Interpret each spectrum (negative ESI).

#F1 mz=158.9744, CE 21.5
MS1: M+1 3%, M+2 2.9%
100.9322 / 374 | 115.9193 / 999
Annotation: Likely inorganic or metal-containing ion. Retention time: 3.4 min.

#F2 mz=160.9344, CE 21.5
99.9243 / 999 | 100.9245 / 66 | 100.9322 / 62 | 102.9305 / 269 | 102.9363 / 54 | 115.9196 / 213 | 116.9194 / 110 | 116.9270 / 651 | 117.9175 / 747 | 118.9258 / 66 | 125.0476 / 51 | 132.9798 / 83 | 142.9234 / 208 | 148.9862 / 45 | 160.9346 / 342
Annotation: Likely inorganic or metal-containing ion. The spectrum may be mixed. Retention time: 3.4 min.

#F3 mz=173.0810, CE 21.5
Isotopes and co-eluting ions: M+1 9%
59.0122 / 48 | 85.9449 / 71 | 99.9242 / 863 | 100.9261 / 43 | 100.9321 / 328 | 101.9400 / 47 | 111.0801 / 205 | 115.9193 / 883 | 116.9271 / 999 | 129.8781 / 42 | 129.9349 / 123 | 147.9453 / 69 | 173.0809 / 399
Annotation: Likely inorganic or metal-containing ion. Retention time: 3.4 min.

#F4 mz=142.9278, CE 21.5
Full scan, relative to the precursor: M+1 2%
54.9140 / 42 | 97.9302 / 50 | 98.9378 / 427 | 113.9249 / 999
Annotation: Likely inorganic or metal-containing ion. This scan alone may not settle the call. Retention time: 3.4 min.

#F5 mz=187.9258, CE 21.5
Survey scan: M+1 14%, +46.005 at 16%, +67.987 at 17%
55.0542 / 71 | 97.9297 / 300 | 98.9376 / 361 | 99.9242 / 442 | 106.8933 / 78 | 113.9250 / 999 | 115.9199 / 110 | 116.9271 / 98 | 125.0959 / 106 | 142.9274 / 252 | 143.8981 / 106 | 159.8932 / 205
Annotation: Likely inorganic or metal-containing ion. Retention time: 3.4 min.

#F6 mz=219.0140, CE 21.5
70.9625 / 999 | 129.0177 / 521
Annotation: Likely inorganic or metal-containing ion. This scan alone may not settle the call. The spectrum may be mixed. Retention time: 3.4 min.

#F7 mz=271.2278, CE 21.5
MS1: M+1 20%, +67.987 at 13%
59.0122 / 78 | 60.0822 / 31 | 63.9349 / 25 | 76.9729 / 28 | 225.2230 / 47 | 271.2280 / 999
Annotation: Composition C16H31O3-; not identified further. Retention time: 3.4 min.

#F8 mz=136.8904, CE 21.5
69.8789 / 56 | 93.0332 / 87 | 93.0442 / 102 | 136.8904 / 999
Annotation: Likely inorganic or metal-containing ion. This scan alone may not settle the call. Retention time: 3.4 min.

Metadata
Organism: Solanum lycopersicum
MS platform: Thermo Q Exactive Plus Orbitrap
Extract: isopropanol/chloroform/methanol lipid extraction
Material: roots
Treatment: hypoxia (48 h waterlogging)
Method: C30 reversed phase, negative mode
Strain: Moneymaker
Run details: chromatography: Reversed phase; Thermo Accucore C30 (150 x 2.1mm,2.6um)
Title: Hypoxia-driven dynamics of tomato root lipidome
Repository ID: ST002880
